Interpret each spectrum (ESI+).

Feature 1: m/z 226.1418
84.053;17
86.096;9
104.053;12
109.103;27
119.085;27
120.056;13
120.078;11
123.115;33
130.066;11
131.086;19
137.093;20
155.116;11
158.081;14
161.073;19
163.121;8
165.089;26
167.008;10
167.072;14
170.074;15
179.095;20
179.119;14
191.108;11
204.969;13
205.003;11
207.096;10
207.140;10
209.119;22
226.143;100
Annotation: The ion is C12H20NO3+. This scan alone may not settle the call. Observed at 2.8 min.

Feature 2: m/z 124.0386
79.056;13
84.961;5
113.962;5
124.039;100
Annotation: Ion formula probably C6H6NO2+. Observed at 2.9 min.

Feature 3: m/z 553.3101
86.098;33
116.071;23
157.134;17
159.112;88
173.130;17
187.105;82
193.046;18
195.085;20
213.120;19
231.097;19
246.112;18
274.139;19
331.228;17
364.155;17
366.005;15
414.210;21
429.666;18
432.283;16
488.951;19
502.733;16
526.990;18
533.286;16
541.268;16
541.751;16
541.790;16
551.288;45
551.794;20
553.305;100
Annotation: By mass alone: 116.071 C5H10NO2+, 86.098 C5H12N+. Observed at 3.0 min.

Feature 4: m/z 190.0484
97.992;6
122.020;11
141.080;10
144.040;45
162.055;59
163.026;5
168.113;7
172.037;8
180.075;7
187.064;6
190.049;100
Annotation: The ion is C10H8NO3+. This scan alone may not settle the call. Observed at 3.2 min.

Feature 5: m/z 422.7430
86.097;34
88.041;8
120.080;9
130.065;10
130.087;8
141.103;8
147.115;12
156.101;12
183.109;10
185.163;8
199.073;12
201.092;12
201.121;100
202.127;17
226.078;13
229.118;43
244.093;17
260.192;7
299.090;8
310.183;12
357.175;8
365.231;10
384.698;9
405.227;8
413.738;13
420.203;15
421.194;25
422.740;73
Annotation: By mass alone: 130.087 C6H12NO2+, 88.041 C3H6NO2+, 86.097 C5H12N+. Observed at 3.0 min.

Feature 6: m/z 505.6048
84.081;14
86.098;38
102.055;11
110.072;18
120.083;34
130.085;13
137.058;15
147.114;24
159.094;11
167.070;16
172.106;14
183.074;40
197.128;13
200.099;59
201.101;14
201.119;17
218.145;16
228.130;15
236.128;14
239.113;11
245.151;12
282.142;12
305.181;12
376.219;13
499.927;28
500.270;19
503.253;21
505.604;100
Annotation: By mass alone: 102.055 C4H8NO2+, 84.081 C5H10N+. Observed at 3.0 min.

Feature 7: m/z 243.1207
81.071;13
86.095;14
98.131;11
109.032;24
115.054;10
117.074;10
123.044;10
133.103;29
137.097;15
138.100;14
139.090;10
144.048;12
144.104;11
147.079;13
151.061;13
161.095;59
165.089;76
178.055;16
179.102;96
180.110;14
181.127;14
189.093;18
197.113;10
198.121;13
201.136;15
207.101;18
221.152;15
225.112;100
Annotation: Losses from the precursor: 2 H2O to 207.101. By mass alone: 86.095 C5H12N+, 81.071 C6H9+. Formula candidates: C13H15N4O+ 0.08. Observed at 2.8 min.

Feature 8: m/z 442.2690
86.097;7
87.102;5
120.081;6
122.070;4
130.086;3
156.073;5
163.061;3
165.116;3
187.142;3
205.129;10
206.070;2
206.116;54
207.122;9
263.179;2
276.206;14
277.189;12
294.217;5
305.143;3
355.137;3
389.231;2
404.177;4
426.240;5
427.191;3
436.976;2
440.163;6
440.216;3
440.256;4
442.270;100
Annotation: Ion C25H36N3O4+, likely [M+H]+ of C25H35N3O4; structure open. This scan alone may not settle the call. Estimated probability 0.82. Observed at 2.8 min.
Peaks: m/z 86.097 C5H12N+; m/z 120.081 C8H10N+; m/z 122.070 C6H8N3+; m/z 130.086 C6H12NO2+; m/z 187.142 C9H19N2O2+; m/z 206.070 C13H8N3+; m/z 206.116 C12H16NO2+; m/z 263.179 C20H23+; m/z 276.206 C16H26N3O+; m/z 277.189 C16H25N2O2+; m/z 426.240 C24H32N3O4+; m/z 442.270 precursor
Chance of each structure for C25H35N3O4 [M+H]+: NCCCCN(CCCNC(=O)CCc1ccc(O)cc1)C(=O)CCc1ccc(O)cc1 (in silico) 0.10; O=C(CCc1ccc(O)cc1)NCCCCNCCCNC(=O)CCc1ccc(O)cc1 (in silico) 0.04; other 0.86

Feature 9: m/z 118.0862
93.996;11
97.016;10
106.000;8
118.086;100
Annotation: Ion formula probably C5H12NO2+. Observed at 2.8 min.

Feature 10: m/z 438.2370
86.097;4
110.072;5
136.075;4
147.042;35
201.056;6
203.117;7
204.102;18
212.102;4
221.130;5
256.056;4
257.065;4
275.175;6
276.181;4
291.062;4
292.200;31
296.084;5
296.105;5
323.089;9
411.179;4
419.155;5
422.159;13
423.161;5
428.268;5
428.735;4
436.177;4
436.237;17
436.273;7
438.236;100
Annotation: [M+H]+ of C25H31N3O4, probably Dicoumaroyl Spermidine, O=C(C=Cc1ccc(O)cc1)NCCCCNCCCNC(=O)C=Cc1ccc(O)cc1. Estimated probability 0.79. Observed at 3.0 min.
Peaks: m/z 86.097 C5H12N+; m/z 136.075 C8H10NO+; m/z 147.042 C9H7O2+ coumaroyl acylium; m/z 203.117 C12H15N2O+; m/z 204.102 C12H14NO2+ (piece *CCCNC(=O)C=Cc1ccc(O)cc1); m/z 212.102 C9H14N3O3+; m/z 256.056 C14H10NO4+; m/z 275.175 C16H23N2O2+; m/z 292.200 C16H26N3O2+; m/z 438.236 precursor
Chance of each structure for C25H31N3O4 [M+H]+: Dicoumaroyl Spermidine, O=C(C=Cc1ccc(O)cc1)NCCCCNCCCNC(=O)C=Cc1ccc(O)cc1 0.79; other 0.21

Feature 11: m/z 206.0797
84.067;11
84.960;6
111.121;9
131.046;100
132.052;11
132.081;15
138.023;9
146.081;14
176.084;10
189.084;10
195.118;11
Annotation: The ion is C11H12NO3+. This scan alone may not settle the call. Some main peaks are unassigned, so the spectrum may be mixed. Observed at 3.1 min.

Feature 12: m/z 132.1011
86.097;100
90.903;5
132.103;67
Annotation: Ion C6H14NO2+, likely [M+H]+ of C6H13NO2; structure open. Class: Carboxylic acids and derivatives. This scan alone may not settle the call. Estimated probability 0.91. Observed at 2.9 min.
Peaks: m/z 86.097 C5H12N+; m/z 132.103 precursor
Chance of each structure for C6H13NO2 [M+H]+: Leucine, CC(C)CC(N)C(=O)O 0.10; Isoleucine, CCC(C)C(N)C(=O)O 0.03; other 0.87

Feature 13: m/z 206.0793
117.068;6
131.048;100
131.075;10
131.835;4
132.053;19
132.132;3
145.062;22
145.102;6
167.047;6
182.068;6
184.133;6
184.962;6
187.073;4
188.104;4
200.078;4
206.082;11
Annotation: Ion formula probably C11H12NO3+. Estimated probability 0.51. Observed at 3.1 min.
Peaks: m/z 117.068 C9H9+; m/z 131.048 C9H7O+; m/z 206.082 precursor

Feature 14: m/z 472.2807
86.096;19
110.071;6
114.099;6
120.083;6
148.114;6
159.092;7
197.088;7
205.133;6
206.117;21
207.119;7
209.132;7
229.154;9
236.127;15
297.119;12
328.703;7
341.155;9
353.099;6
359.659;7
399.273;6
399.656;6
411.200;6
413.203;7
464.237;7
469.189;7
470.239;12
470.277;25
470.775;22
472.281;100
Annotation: Losses from the precursor: C3H9N to 413.203. By mass alone: 86.096 C5H12N+. Observed at 2.9 min.

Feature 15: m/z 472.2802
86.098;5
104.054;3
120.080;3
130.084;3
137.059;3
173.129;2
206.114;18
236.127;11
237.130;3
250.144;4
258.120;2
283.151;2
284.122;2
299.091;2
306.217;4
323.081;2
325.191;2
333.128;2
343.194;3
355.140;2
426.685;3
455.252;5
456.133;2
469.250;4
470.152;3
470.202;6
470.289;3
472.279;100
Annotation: Ion formula probably C21H38N5O7+. Another ion of the same compound would help confirm this. Estimated probability 0.53. Observed at 2.8 min.
Peaks: m/z 120.080 C8H10N+; m/z 137.059 C8H9O2+; m/z 173.129 C8H17N2O2+; m/z 236.127 C13H18NO3+; m/z 250.144 C14H20NO3+; m/z 284.122 C12H18N3O5+; m/z 306.217 C17H28N3O2+; m/z 325.191 C20H25N2O2+; m/z 343.194 C15H27N4O5+; m/z 455.252 C21H35N4O7+; m/z 472.279 precursor

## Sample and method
Sample origin: Mus musculus
Acquired on: maXis
Sample: antibiotics: none; material: feces; method: reverse phase C18, ESI positive, maXis Impact HD; treatment: normal chow diet; extract: ethanol-water (9:1); strain: C57Bl/6; time: 6 months
Study: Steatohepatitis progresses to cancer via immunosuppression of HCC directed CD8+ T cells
